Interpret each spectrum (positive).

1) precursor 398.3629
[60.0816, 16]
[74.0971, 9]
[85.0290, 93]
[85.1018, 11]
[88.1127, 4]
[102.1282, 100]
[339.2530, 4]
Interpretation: Best ion formula, uncertain: C24H48NO3+. The call may need more than this one scan. Estimated probability 0.80. Eluted at 3.4 min. Collision energy 30.
Candidates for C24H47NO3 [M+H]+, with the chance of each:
  30% 4-methyl-2-(octadecanoylamino)pentanoic acid, CCCCCCCCCCCCCCCCCC(=O)NC(CC(C)C)C(=O)O
  70% something else
Peak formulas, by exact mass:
  102.1282 C6H16N+
  85.1018 C6H13+
  85.0290 C4H5O2+
  74.0971 C4H12N+
  60.0816 C3H10N+

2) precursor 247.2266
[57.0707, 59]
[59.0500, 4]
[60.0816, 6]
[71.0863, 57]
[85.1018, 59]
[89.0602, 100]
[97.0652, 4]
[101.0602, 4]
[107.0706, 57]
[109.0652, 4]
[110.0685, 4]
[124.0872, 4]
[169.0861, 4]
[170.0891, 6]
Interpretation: [M+H]+ of C14H30O3; a weak lead is 2-(2-decoxyethoxy)ethanol, CCCCCCCCCCOCCOCCO or something close to it. Likely class: Organooxygen compounds. Estimated probability 0.69. Eluted at 3.4 min. Collision energy 30.
Candidates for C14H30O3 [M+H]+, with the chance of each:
  69% 2-(2-decoxyethoxy)ethanol, CCCCCCCCCCOCCOCCO
  31% something else
Peak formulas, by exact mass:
  107.0706 C4H11O3+
  97.0652 C6H9O+
  85.1018 C6H13+
  71.0863 C5H11+
  57.0707 C4H9+

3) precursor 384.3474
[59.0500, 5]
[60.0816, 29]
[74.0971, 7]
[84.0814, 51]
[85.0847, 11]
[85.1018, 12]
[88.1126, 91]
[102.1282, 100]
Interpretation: Best ion formula, uncertain: C23H46NO3+. Estimated probability 0.80. Eluted at 3.4 min. Collision energy 30.
Peak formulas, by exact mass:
  102.1282 C6H16N+
  88.1126 C5H14N+
  85.1018 C6H13+
  84.0814 C5H10N+
  74.0971 C4H12N+
  60.0816 C3H10N+
  59.0500 C3H7O+

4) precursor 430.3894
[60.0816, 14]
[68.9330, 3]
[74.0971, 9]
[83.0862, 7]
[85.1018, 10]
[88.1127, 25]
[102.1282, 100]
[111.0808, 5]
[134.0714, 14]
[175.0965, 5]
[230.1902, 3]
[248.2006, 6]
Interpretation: Best ion formula, uncertain: C25H52NO4+. Estimated probability 0.73. The spectrum may be mixed. Eluted at 3.5 min. Collision energy 30.
Peak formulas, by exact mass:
  175.0965 C8H15O4+
  111.0808 C7H11O+
  102.1282 C6H16N+
  88.1127 C5H14N+
  85.1018 C6H13+
  83.0862 C6H11+
  74.0971 C4H12N+
  60.0816 C3H10N+

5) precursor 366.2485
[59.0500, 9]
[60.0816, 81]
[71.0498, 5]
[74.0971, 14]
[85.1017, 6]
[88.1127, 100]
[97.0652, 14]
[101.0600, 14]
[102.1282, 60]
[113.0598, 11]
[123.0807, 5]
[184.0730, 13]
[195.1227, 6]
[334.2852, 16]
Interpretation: Best ion formula, uncertain: C17H36NO7+. Estimated probability 0.79. The spectrum may be mixed. Eluted at 3.7 min. Collision energy 30.
Peak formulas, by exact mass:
  195.1227 C8H19O5+
  184.0730 C9H12O4+•
  123.0807 C8H11O+
  113.0598 C6H9O2+
  101.0600 C5H9O2+
  97.0652 C6H9O+
  85.1017 C6H13+
  71.0498 C4H7O+
  59.0500 C3H7O+

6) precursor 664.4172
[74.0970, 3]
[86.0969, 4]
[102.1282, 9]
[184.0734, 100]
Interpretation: Best ion formula, uncertain: C33H63NO10P+. Eluted at 3.8 min. Collision energy 30.
Peak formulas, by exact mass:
  184.0734 C5H15NO4P+
  102.1282 C6H16N+

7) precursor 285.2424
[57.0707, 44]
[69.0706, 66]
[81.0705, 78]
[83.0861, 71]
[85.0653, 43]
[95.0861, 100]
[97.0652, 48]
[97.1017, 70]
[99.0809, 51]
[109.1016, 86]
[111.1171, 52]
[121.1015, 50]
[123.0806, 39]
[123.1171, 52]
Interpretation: Likely formula C17H32O3 ([M+H]+, ion C17H33O3+). Estimated probability 0.88. Eluted at 3.9 min. Collision energy 30.
Candidates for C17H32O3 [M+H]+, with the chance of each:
  10% methyl 12-oxohexadecanoate, CCCCC(=O)CCCCCCCCCCC(=O)OC
  3% methyl 11-oxohexadecanoate, CCCCCC(=O)CCCCCCCCCC(=O)OC
  87% something else
Peak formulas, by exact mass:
  123.1171 C9H15+
  123.0806 C8H11O+
  121.1015 C9H13+
  111.1171 C8H15+
  109.1016 C8H13+
  99.0809 C6H11O+
  97.1017 C7H13+
  97.0652 C6H9O+
  95.0861 C7H11+
  85.0653 C5H9O+
  83.0861 C6H11+
  81.0705 C6H9+
  69.0706 C5H9+
  57.0707 C4H9+

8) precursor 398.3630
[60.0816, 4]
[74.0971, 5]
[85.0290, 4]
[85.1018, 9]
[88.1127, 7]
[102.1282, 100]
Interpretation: Best ion formula, uncertain: C24H48NO3+. The call may need more than this one scan. Estimated probability 0.54. Eluted at 3.9 min. Collision energy 30.
Candidates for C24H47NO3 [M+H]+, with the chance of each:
  25% 4-methyl-2-(octadecanoylamino)pentanoic acid, CCCCCCCCCCCCCCCCCC(=O)NC(CC(C)C)C(=O)O
  75% something else
Peak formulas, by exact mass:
  102.1282 C6H16N+
  88.1127 C5H14N+
  85.1018 C6H13+
  74.0971 C4H12N+

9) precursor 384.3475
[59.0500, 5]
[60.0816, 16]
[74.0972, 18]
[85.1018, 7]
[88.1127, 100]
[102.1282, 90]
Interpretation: Best ion formula, uncertain: C23H46NO3+. Estimated probability 0.80. The spectrum may be mixed. Eluted at 3.9 min. Collision energy 30.
Peak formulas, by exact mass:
  102.1282 C6H16N+
  88.1127 C5H14N+
  85.1018 C6H13+
  74.0972 C4H12N+
  60.0816 C3H10N+
  59.0500 C3H7O+

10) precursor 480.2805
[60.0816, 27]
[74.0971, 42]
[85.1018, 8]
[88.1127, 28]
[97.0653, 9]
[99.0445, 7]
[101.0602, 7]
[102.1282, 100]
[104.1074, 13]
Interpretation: Tentative formulas, best first: C22H42NO10+ 0.81. Under C22H42NO10+: assigned ions: 101.0602 C5H9O2+, 99.0445 C5H7O2+, 97.0653 C6H9O+, 85.1018 C6H13+. The spectrum may be mixed. Eluted at 4.0 min. Collision energy 30.

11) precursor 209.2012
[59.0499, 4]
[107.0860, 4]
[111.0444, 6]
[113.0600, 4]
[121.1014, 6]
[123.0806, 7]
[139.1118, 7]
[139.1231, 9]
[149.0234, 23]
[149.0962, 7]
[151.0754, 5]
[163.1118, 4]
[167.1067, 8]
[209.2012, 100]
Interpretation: Best ion formula, uncertain: C13H25N2+. The call may need more than this one scan. Eluted at 4.0 min. Collision energy 30.

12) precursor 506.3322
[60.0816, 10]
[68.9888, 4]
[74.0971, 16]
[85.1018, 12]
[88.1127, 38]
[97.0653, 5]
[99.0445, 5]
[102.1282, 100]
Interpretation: Tentative formulas, best first: C25H48NO9+ 0.78. Under C25H48NO9+: peaks explained: 99.0445 C5H7O2+, 97.0653 C6H9O+, 85.1018 C6H13+. The spectrum may be mixed. Eluted at 4.1 min. Collision energy 30.

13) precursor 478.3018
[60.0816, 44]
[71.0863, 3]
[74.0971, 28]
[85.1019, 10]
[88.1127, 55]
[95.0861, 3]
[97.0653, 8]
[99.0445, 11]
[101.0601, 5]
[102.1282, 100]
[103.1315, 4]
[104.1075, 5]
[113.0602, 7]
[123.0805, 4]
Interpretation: Low-mass fragments fit 113.0602 C6H9O2+, 104.1075 C5H14NO+, 102.1282 C6H16N+, 99.0445 C5H7O2+, 97.0653 C6H9O+, 88.1127 C5H14N+, 85.1019 C6H13+, 74.0971 C4H12N+. Eluted at 4.1 min. Collision energy 30.

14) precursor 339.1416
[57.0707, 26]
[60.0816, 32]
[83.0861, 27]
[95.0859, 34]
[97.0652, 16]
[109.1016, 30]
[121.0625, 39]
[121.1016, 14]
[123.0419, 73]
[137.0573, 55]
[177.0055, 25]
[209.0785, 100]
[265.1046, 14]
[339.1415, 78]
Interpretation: Best ion formula, uncertain: C15H24NaO7+. This ion alone may not settle the call. Estimated probability 0.75. Eluted at 4.1 min. Collision energy 30.
Peak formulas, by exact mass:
  339.1415 C15H24NaO7+ (precursor)
  265.1046 C12H18NaO5+ (loss of C3H6O2)
  209.0785 C9H14NaO4+
  137.0573 C6H10NaO2+
  123.0419 C5H8NaO2+
  121.1016 C9H13+
  121.0625 C6H10NaO+
  109.1016 C8H13+
  97.0652 C6H9O+
  95.0859 C7H11+
  83.0861 C6H11+
  57.0707 C4H9+

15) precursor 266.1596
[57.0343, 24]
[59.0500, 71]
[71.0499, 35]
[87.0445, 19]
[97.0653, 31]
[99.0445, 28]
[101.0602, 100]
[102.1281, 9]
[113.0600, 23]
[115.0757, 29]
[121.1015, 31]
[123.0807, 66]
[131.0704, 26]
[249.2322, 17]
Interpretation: Likely formula C11H20O6 ([M+NH4]+, ion C11H24NO6+). Estimated probability 0.85. Eluted at 4.2 min. Collision energy 30.
Peak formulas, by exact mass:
  131.0704 C6H11O3+
  123.0807 C8H11O+
  121.1015 C9H13+
  115.0757 C6H11O2+
  113.0600 C6H9O2+
  101.0602 C5H9O2+
  99.0445 C5H7O2+
  97.0653 C6H9O+
  87.0445 C4H7O2+
  71.0499 C4H7O+
  59.0500 C3H7O+
  57.0343 C3H5O+

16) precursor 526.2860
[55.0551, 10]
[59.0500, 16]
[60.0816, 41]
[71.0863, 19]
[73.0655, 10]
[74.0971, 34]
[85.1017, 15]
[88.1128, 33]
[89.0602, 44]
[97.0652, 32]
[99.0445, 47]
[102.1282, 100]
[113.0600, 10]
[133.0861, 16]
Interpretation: Tentative formulas, best first: C23H44NO12+ 0.80. Under C23H44NO12+: fragments: 133.0861 C6H13O3+, 113.0600 C6H9O2+, 99.0445 C5H7O2+, 97.0652 C6H9O+, 89.0602 C4H9O2+, 85.1017 C6H13+, 73.0655 C4H9O+, 71.0863 C5H11+, 59.0500 C3H7O+, 55.0551 C4H7+. Eluted at 4.2 min. Collision energy 30.

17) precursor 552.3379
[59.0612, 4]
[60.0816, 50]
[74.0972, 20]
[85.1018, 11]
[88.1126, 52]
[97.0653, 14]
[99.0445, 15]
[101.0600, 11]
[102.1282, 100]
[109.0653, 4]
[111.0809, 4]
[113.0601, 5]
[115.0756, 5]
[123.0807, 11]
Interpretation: Low-mass fragments fit 123.0807 C8H11O+, 113.0601 C6H9O2+, 102.1282 C6H16N+, 101.0600 C5H9O2+, 99.0445 C5H7O2+, 97.0653 C6H9O+, 88.1126 C5H14N+, 85.1018 C6H13+. Eluted at 4.2 min. Collision energy 30.

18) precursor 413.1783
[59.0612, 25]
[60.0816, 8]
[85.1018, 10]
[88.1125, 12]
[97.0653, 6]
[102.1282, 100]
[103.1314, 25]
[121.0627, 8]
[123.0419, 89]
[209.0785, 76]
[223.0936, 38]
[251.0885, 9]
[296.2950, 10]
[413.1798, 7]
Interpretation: Best ion formula, uncertain: C18H30NaO9+. This ion alone may not settle the call. Estimated probability 0.76. The spectrum may be mixed. Eluted at 4.2 min. Collision energy 30.
Peak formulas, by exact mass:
  413.1798 C18H30NaO9+ (precursor)
  251.0885 C11H16NaO5+
  223.0936 C10H16NaO4+
  209.0785 C9H14NaO4+
  123.0419 C5H8NaO2+
  121.0627 C6H10NaO+
  97.0653 C6H9O+
  85.1018 C6H13+

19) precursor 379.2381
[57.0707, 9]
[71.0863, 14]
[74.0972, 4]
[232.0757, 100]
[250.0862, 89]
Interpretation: Octocrylene, CCCCC(CC)COC(=O)C(C#N)=C(c1ccccc1)c1ccccc1; C24H27NO2, [M+NH4]+. No standard was run. Likely class: Benzene and substituted derivatives. Estimated probability 0.95. Eluted at 4.2 min. Collision energy 30.
Candidates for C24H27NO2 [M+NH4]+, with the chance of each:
  95% Octocrylene, CCCCC(CC)COC(=O)C(C#N)=C(c1ccccc1)c1ccccc1
  5% something else
Peak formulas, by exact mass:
  250.0862 C16H12NO2+ from *OC(=O)C(C#N)=C(c1ccccc1)c1ccccc1
  71.0863 C5H11+
  57.0707 C4H9+ from *CCCC

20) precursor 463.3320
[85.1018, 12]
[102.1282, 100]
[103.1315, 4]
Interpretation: Tentative formulas, best first: C30H43N2O2+ 0.88. Top candidate: [M+H]+ of C30H42N2O2. Under C30H43N2O2+: peaks explained: 102.1282 C6H16N+, 85.1018 C6H13+. Eluted at 4.2 min. Collision energy 30.

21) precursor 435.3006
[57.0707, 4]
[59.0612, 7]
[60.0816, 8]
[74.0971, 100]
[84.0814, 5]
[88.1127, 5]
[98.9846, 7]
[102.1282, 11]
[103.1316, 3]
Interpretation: Tentative formulas, best first: C28H39N2O2+ 0.67. Top candidate: [M+H]+ of C28H38N2O2. Under C28H39N2O2+: fragment formulas: 102.1282 C6H16N+, 88.1127 C5H14N+, 84.0814 C5H10N+, 74.0971 C4H12N+, 60.0816 C3H10N+, 59.0612 C2H7N2+, 57.0707 C4H9+. Eluted at 4.3 min. Collision energy 30.

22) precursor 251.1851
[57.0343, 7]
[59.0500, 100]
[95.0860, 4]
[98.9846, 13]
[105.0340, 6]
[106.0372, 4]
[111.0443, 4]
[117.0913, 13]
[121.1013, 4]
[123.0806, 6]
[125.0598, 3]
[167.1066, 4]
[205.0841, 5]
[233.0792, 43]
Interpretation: Likely formula C12H26O5 ([M+H]+, ion C12H27O5+). Likely class: Organooxygen compounds. Estimated probability 0.80. Eluted at 4.3 min. Collision energy 30.
Candidates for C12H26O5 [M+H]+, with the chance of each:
  49% Tetrapropylene glycol, CC(O)COC(C)COC(C)COC(C)CO
  4% CC(O)COC(C)COCC(C)OCC(C)O
  47% something else
Peak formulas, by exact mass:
  123.0806 C8H11O+
  121.1013 C9H13+
  117.0913 C6H13O2+
  59.0500 C3H7O+
  57.0343 C3H5O+

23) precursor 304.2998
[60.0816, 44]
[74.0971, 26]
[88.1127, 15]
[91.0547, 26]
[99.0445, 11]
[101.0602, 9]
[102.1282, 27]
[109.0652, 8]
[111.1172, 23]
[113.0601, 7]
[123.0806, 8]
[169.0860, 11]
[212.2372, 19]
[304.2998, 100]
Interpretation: Likely Benzododecinium, CCCCCCCCCCCC[N+](C)(C)Cc1ccccc1 or a close isomer (C21H38N, [M]+). Estimated probability 0.82. The spectrum may be mixed. Eluted at 4.4 min. Collision energy 30.
Candidates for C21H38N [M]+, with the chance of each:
  35% Benzododecinium, CCCCCCCCCCCC[N+](C)(C)Cc1ccccc1
  65% something else
Peak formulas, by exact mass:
  304.2998 C21H38N+ (precursor)
  212.2372 C14H30N+ (loss of C7H8)
  111.1172 C8H15+
  102.1282 C6H16N+
  91.0547 C7H7+
  88.1127 C5H14N+
  74.0971 C4H12N+
  60.0816 C3H10N+

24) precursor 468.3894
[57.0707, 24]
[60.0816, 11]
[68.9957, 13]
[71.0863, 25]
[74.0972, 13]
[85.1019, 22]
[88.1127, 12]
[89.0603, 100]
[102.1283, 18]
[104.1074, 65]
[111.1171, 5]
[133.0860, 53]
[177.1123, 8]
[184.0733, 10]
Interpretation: Best ion formula, uncertain: C24H54NO7+. Estimated probability 0.74. Eluted at 4.6 min. Collision energy 30.
Peak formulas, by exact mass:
  111.1171 C8H15+
  85.1019 C6H13+
  71.0863 C5H11+
  57.0707 C4H9+

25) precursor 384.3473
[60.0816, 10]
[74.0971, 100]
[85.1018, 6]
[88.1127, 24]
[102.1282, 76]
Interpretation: Best ion formula, uncertain: C23H46NO3+. Estimated probability 0.80. Eluted at 4.9 min. Collision energy 30.
Peak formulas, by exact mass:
  102.1282 C6H16N+
  88.1127 C5H14N+
  85.1018 C6H13+
  74.0971 C4H12N+
  60.0816 C3H10N+

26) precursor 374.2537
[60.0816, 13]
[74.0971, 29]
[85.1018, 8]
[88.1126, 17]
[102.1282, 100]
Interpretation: Best ion formula, uncertain: C19H36NO6+. Estimated probability 0.62. Eluted at 5.0 min. Collision energy 30.
Peak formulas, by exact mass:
  102.1282 C6H16N+
  88.1126 C5H14N+
  85.1018 C6H13+
  74.0971 C4H12N+
  60.0816 C3H10N+

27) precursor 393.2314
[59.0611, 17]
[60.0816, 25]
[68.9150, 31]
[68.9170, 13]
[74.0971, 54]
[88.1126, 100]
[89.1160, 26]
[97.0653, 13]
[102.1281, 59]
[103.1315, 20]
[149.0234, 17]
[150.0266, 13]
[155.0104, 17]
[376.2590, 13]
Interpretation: Low-mass fragments fit 102.1281 C6H16N+, 97.0653 C6H9O+, 88.1126 C5H14N+, 74.0971 C4H12N+. Eluted at 5.0 min. Collision energy 30.

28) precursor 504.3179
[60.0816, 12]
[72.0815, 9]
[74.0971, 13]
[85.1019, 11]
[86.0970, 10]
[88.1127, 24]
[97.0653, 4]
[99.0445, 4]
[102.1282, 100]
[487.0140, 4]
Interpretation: Low-mass fragments fit 102.1282 C6H16N+, 88.1127 C5H14N+, 86.0970 C5H12N+, 85.1019 C6H13+, 74.0971 C4H12N+, 72.0815 C4H10N+. Tentative formulas, best first: C25H46NO9+ 0.53. The spectrum may be mixed. Eluted at 5.0 min. Collision energy 30.

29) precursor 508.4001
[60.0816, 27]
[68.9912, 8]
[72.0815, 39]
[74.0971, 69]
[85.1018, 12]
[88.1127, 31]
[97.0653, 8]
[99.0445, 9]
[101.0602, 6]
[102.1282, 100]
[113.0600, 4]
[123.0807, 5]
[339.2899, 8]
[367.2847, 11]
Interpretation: Tentative formulas, best first: C30H54NO5+ 0.87. Under C30H54NO5+: peaks explained: 367.2847 C22H39O4+, 339.2899 C21H39O3+, 123.0807 C8H11O+, 113.0600 C6H9O2+, 102.1282 C6H16N+, 101.0602 C5H9O2+, 99.0445 C5H7O2+, 97.0653 C6H9O+, 88.1127 C5H14N+, 85.1018 C6H13+, 74.0971 C4H12N+, 72.0815 C4H10N+, 60.0816 C3H10N+. The spectrum may be mixed. Eluted at 5.2 min. Collision energy 30.

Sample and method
Organism: Homo sapiens
Instrument: Thermo Q Exactive Orbitrap
Extract: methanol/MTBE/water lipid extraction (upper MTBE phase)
Material: pancreatic cancer cells
Strain: MiaPaCa-2
Run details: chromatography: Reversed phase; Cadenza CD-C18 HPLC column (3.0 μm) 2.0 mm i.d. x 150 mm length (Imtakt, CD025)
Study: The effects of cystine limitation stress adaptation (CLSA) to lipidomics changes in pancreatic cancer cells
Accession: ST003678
